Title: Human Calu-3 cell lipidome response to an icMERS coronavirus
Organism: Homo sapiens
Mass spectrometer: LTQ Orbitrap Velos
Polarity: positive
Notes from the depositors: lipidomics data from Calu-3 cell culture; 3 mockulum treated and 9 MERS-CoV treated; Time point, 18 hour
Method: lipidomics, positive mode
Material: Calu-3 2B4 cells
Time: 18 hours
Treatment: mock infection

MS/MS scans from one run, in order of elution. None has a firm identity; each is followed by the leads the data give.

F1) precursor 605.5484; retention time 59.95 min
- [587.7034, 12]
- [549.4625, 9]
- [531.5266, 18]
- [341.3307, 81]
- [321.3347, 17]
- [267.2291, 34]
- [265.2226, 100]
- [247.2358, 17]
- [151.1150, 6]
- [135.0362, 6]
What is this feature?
Composition C39H73O4+; not identified further. This scan alone may not settle the call.

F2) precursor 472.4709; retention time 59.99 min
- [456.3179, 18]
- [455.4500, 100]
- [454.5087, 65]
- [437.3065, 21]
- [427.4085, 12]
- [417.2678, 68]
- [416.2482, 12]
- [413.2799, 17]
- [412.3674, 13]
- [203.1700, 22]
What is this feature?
Best ion formula, uncertain: C29H62NO3+.

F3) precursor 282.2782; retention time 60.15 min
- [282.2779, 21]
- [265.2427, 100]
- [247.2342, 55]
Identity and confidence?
Composition C18H36NO+; not identified further. This scan alone may not settle the call. Some main peaks are unassigned, so the spectrum may be mixed.

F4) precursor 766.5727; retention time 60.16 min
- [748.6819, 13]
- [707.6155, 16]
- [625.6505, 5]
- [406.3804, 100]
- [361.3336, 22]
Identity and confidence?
Composition C44H81NO7P+; not identified further. Class: Glycerophospholipids. This scan alone may not settle the call.

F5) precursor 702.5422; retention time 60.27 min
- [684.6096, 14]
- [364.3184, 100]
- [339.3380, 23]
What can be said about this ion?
Composition C39H77NO7P+; not identified further. This scan alone may not settle the call.

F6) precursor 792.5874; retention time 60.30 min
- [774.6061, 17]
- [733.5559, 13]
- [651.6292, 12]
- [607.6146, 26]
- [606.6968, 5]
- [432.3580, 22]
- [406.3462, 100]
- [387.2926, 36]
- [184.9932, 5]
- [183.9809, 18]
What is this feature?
Assigned ions: 607.6146 C44H79+, 432.3580 C24H51NO3P+, 406.3462 C29H44N+. Ion C46H83NO7P+, likely [M+H-H2O]+ of C46H84NO8P; structure open.

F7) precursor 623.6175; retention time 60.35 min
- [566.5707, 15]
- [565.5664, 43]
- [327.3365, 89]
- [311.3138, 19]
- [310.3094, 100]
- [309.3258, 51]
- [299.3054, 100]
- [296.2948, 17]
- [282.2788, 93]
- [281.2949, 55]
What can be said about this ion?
Best ion formula, uncertain: C38H79N4O2+. This scan alone may not settle the call.
Candidates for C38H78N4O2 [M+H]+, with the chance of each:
CCCCCCCCCCCCCCCC(=O)NCCNCCNCCNC(=O)CCCCCCCCCCCCCCC: 27%
not listed: 73%

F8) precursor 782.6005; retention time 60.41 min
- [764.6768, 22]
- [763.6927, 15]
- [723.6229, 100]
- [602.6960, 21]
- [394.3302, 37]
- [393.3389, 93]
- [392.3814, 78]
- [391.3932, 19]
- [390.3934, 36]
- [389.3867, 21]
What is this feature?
Best ion formula, uncertain: C45H85NO7P+. This scan alone may not settle the call. Some main peaks are unassigned, so the spectrum may be mixed.

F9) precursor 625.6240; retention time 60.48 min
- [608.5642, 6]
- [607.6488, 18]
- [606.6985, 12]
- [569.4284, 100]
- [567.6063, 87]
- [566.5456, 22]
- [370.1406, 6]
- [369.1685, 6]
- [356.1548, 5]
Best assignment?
Reads as inorganic or metal-containing ion. This scan alone may not settle the call.

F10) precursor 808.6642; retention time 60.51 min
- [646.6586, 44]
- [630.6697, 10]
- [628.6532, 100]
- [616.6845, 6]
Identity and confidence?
Composition C48H90NO8+; not identified further. Class: Sphingolipids. This scan alone may not settle the call.

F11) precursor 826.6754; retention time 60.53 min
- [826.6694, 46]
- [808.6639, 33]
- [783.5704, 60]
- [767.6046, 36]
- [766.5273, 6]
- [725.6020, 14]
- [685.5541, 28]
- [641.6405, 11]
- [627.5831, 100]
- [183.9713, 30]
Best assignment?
Peaks explained: 808.6639 C48H90NO8+, 767.6046 C45H83O9+, 183.9713 C2H2NO9+. Best ion formula, uncertain: C48H92NO9+.

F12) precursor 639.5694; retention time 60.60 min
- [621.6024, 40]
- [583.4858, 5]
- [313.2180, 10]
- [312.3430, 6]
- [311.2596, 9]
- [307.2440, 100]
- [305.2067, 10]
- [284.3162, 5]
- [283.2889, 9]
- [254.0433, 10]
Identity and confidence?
Best ion formula, uncertain: C43H75O3+. This scan alone may not settle the call.

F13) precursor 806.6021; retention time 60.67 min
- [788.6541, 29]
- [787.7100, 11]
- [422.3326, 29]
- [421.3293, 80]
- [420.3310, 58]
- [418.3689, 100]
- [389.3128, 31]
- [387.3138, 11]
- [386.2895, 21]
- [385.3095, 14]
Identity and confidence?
Best ion formula, uncertain: C47H85NO7P+. This scan alone may not settle the call.

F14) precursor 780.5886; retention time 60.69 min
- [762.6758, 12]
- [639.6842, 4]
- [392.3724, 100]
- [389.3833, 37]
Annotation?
Best ion formula, uncertain: C45H83NO7P+. This scan alone may not settle the call. Some main peaks are unassigned, so the spectrum may be mixed.

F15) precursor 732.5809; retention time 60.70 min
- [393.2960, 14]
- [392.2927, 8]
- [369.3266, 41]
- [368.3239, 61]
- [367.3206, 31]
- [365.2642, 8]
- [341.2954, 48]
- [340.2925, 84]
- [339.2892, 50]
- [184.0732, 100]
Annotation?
Unknown.
